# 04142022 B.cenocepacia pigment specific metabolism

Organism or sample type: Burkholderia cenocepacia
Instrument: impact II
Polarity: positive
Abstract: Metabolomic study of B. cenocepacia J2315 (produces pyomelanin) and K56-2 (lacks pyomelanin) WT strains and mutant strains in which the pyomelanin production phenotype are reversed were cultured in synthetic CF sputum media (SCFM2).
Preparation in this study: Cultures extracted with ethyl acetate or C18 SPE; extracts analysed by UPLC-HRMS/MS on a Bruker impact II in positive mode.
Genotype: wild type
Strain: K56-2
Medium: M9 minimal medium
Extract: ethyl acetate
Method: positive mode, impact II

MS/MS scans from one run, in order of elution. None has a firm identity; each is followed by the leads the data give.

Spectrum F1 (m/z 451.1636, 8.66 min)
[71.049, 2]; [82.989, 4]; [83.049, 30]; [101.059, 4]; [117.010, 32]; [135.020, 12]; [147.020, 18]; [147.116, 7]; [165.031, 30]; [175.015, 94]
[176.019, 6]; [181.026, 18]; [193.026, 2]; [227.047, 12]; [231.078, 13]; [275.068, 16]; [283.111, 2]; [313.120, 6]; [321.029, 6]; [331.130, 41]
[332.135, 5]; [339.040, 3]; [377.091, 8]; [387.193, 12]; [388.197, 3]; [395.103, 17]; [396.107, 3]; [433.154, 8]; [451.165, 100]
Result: Tentative composition C19H33O8P2+. Confidence 0.61.
Fragment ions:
82.989: H4O3P+
83.049: C5H7O+
101.059: C5H9O2+
135.020: C4H8O3P+
147.020: C5H8O3P+
147.116: C11H15+
165.031: C5H10O4P+
175.015: C6H8O4P+
181.026: C5H10O5P+
231.078: C10H16O4P+
313.120: C15H22O5P+ loss of C4H11O3P
321.029: C11H15O7P2+ loss of C8H18O
377.091: C15H23O7P2+ loss of C4H10O
395.103: C15H25O8P2+ loss of C4H8
433.154: C19H31O7P2+ loss of H2O
451.165: C19H33O8P2+ precursor

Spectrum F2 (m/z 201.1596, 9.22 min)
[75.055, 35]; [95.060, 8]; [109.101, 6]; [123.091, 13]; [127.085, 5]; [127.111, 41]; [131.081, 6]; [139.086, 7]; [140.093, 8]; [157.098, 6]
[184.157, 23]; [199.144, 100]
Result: C10H21N2O2+; most likely C10H20N2O2 as [M+H]+. No structure assigned. Confidence 0.97.
Fragment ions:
75.055: C2H7N2O+ loss of C8H14O
95.060: C5H7N2+ loss of C5H14O2
109.101: C8H13+ loss of C2H8N2O2
123.091: C7H11N2+ loss of C3H10O2
127.111: C8H15O+ loss of C2H6N2O
131.081: C5H11N2O2+ loss of C5H10
139.086: C7H11N2O+ loss of C3H10O
157.098: C7H13N2O2+ loss of C3H8
Chance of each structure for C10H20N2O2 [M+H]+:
Valrocemide, CCCC(CCC)C(=O)NCC(N)=O 0.30
N-(2-amino-2-oxoethyl)octanamide, CCCCCCCC(=O)NCC(N)=O 0.28
6-hydroxy-1,5,5-trimethyl-4-propan-2-yl-1,3-diazinan-2-one, CC(C)C1NC(=O)N(C)C(O)C1(C)C 0.06
N-(2-aminoacetyl)octanamide, CCCCCCCC(=O)NC(=O)CN 0.04
CC(C)C1CCC(CNO)C(=NO)C1 0.04
none of these 0.28

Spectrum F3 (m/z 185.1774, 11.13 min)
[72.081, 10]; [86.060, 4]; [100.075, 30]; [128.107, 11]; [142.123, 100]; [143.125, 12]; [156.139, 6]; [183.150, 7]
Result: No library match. No confident formula. By mass alone: 156.139 C9H18NO+, 72.081 C4H10N+.

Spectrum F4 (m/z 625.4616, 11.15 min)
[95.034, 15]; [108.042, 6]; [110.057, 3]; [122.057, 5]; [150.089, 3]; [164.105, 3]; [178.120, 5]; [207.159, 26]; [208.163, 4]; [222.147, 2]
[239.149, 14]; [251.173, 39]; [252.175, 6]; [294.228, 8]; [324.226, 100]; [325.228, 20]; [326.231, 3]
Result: Tentative composition C30H62N6NaO6+. Confidence 0.80.
Fragment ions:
108.042: C4H7NNaO+
122.057: C5H9NNaO+
178.120: C9H17NNaO+
251.173: C12H24N2NaO2+

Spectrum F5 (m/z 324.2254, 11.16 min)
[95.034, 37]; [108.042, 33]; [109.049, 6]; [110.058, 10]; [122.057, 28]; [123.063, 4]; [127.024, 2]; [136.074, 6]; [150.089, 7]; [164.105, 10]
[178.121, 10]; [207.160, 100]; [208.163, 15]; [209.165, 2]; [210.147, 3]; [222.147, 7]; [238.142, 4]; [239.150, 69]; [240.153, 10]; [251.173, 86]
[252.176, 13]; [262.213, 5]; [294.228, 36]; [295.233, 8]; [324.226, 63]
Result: C15H31N3NaO3+; most likely C15H31N3O3 as [M+Na]+. No structure assigned. Another ion of the same compound would help confirm this. Confidence 0.81.
Fragment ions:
108.042: C4H7NNaO+
110.058: C4H9NNaO+
122.057: C5H9NNaO+
136.074: C6H11NNaO+ loss of C9H20N2O2
150.089: C7H13NNaO+ loss of C8H18N2O2
164.105: C8H15NNaO+ loss of C7H16N2O2
178.121: C9H17NNaO+ loss of C6H14N2O2
238.142: C11H21NNaO3+ loss of C4H10N2
251.173: C12H24N2NaO2+ loss of C3H7NO
324.226: C15H31N3NaO3+ precursor

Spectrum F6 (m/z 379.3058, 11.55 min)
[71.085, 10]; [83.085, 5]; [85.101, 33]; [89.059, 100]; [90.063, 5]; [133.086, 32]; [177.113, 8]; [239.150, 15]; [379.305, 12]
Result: Tentatively 2-[2-[2-[2-(2-decoxyethoxy)ethoxy]ethoxy]ethoxy]ethanol, CCCCCCCCCCOCCOCCOCCOCCOCCO or a related isomer (C20H42O6, [M+H]+). Likely class: Organooxygen compounds. Confidence 0.62.
Fragment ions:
71.085: C5H11+
83.085: C6H11+
85.101: C6H13+
89.059: C4H9O2+
133.086: C6H13O3+
177.113: C8H17O4+
239.150: C10H23O6+ loss of C10H20
379.305: C20H43O6+ precursor
Chance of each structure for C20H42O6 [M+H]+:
2-[2-[2-[2-(2-decoxyethoxy)ethoxy]ethoxy]ethoxy]ethanol, CCCCCCCCCCOCCOCCOCCOCCOCCO 0.62
CCCCCCC(C)CCOCCOCCOCCOCCOCCO 0.06
none of these 0.32

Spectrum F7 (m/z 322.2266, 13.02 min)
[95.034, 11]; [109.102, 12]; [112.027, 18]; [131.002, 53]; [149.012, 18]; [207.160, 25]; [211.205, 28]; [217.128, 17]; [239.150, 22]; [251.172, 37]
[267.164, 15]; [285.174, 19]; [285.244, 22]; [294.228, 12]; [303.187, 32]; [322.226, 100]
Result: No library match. No confident formula. By mass alone: 109.102 C8H13+, 95.034 C3H3N4+.

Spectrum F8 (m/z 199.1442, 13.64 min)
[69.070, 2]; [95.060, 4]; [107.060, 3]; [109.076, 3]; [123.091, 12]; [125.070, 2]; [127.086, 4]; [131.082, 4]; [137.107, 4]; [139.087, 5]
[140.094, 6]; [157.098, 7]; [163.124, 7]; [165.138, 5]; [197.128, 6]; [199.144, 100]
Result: C10H19N2O2+; most likely C10H18N2O2 as [M+H]+. No structure assigned. Confidence 0.85.
Fragment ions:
69.070: C5H9+ loss of C5H10N2O2
95.060: C5H7N2+ loss of C5H12O2
107.060: C6H7N2+ loss of C4H12O2
109.076: C6H9N2+ loss of C4H10O2
123.091: C7H11N2+ loss of C3H8O2
127.086: C6H11N2O+ loss of C4H8O
131.082: C5H11N2O2+ loss of C5H8
137.107: C8H13N2+ loss of C2H6O2
139.087: C7H11N2O+ loss of C3H8O
157.098: C7H13N2O2+ loss of C3H6
163.124: C10H15N2+ loss of 2 H2O
199.144: C10H19N2O2+ precursor
Chance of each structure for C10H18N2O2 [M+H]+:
Cc1c(C(C)C)n(O)c(C(C)C)[n+]1[O-] 0.07
CC1CC(=NO)C(C(C)C)CC1=NO 0.04
none of these 0.89

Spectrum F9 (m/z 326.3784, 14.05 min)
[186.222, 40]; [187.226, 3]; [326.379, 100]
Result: Likely Didecyl-dimethylammonium, CCCCCCCCCC[N+](C)(C)CCCCCCCCCC or a close isomer (C22H48N, [M]+). Likely class: Organonitrogen compounds. This scan alone may not settle the call. Confidence 0.89.
Fragment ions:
186.222: C12H28N+ loss of C10H20
326.379: C22H48N+ precursor
Chance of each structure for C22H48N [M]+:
Didecyl-dimethylammonium, CCCCCCCCCC[N+](C)(C)CCCCCCCCCC 0.89
none of these 0.11

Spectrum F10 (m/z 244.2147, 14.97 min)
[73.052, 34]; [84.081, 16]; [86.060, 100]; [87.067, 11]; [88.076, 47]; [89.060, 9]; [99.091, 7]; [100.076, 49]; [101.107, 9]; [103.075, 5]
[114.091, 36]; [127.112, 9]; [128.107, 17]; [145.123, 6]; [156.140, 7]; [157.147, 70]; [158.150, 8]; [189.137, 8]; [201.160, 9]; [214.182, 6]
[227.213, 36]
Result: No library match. No confident formula. By mass alone: 101.107 C5H13N2+, 99.091 C5H11N2+.

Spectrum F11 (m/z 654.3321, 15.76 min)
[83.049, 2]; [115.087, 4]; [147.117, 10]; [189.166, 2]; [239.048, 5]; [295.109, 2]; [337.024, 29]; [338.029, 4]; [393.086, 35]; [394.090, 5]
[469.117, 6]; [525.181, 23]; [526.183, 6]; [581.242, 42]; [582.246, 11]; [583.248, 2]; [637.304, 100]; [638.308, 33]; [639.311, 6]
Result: [M+NH4]+ of C33H50O8P2; best candidate, uncertain: CC(C)(C)c1ccc(OP2(=O)OCC3(CO2)COP(=O)(Oc2ccc(C(C)(C)C)cc2C(C)(C)C)OC3)c(C(C)(C)C)c1. This scan alone may not settle the call. Confidence 0.57.
Fragment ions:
147.117: C11H15+
393.086: C15H23O8P2+
469.117: C21H27O8P2+ loss of C12H27N
525.181: C25H35O8P2+ loss of C8H19N
581.242: C29H43O8P2+ loss of C4H11N
637.304: C33H51O8P2+ loss of NH3
Chance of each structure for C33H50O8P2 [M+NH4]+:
CC(C)(C)c1ccc(OP2(=O)OCC3(CO2)COP(=O)(Oc2ccc(C(C)(C)C)cc2C(C)(C)C)OC3)c(C(C)(C)C)c1 0.57
none of these 0.43

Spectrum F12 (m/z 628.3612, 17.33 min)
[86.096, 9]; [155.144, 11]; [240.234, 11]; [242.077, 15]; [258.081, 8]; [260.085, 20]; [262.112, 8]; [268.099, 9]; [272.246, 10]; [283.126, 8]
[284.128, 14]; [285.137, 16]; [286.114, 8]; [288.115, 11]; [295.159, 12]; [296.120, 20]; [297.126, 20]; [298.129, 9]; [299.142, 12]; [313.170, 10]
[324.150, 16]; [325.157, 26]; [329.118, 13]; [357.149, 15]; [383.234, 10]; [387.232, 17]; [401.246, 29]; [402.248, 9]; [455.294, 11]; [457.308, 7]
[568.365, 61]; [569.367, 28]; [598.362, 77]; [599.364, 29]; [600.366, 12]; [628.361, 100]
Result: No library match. No confident formula. By mass alone: 155.144 C10H19O+, 86.096 C5H12N+.

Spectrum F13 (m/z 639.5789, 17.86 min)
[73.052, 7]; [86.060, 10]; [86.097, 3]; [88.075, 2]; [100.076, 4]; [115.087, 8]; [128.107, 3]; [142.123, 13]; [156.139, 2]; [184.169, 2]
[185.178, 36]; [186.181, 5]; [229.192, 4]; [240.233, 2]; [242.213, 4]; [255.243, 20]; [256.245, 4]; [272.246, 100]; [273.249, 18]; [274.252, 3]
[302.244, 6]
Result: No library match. No confident formula. By mass alone: 142.123 C8H16NO+, 115.087 C5H11N2O+, 86.060 C4H8NO+.

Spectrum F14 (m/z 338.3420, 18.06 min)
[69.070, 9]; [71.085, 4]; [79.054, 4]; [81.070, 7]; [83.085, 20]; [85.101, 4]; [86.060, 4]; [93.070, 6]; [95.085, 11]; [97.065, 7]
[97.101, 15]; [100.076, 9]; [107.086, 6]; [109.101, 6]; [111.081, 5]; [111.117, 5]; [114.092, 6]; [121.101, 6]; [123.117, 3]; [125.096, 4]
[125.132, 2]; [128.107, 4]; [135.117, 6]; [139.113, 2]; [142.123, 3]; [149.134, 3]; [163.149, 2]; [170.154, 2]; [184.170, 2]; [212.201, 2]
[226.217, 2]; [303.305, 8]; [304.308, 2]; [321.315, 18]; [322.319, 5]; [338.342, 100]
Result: C22H44NO+; most likely C22H43NO as [M+H]+. No structure assigned. Likely class: Fatty Acyls. Confidence 0.96.
Fragment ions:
69.070: C5H9+
71.085: C5H11+
79.054: C6H7+
81.070: C6H9+
83.085: C6H11+
85.101: C6H13+
86.060: C4H8NO+
93.070: C7H9+
95.085: C7H11+
97.065: C6H9O+
97.101: C7H13+
100.076: C5H10NO+
107.086: C8H11+
109.101: C8H13+
111.081: C7H11O+
111.117: C8H15+
114.092: C6H12NO+
121.101: C9H13+
123.117: C9H15+
125.096: C8H13O+
125.132: C9H17+
128.107: C7H14NO+
135.117: C10H15+
139.113: C9H15O+ loss of C13H29N
142.123: C8H16NO+ loss of C14H28
163.149: C12H19+ loss of C10H25NO
170.154: C10H20NO+ loss of C12H24
184.170: C11H22NO+ loss of C11H22
212.201: C13H26NO+ loss of C9H18
226.217: C14H28NO+ loss of C8H16
303.305: C22H39+ loss of H2O + NH3
321.315: C22H41O+ loss of NH3
338.342: C22H44NO+ precursor

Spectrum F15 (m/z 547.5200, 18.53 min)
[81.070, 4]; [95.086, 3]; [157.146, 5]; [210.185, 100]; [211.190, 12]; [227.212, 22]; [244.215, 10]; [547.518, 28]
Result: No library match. Tentative formulas, best first: C35H67N2O2+, score 0.80. If C35H67N2O2+: main product ions: 227.212 C13H27N2O+, 210.185 C13H24NO+, 81.070 C6H9+.

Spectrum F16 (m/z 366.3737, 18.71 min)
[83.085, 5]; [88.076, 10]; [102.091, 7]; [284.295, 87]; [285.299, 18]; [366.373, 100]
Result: Likely N-cyclohexyloctadecanamide, CCCCCCCCCCCCCCCCCC(=O)NC1CCCCC1 or a close isomer (C24H47NO, [M+H]+). Likely class: Fatty Acyls. Confidence 0.78.
Fragment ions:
83.085: C6H11+
88.076: C4H10NO+
102.091: C5H12NO+
284.295: C18H38NO+ loss of C6H10
366.373: C24H48NO+ precursor
Chance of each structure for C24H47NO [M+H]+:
N-cyclohexyloctadecanamide, CCCCCCCCCCCCCCCCCC(=O)NC1CCCCC1 0.78
none of these 0.22
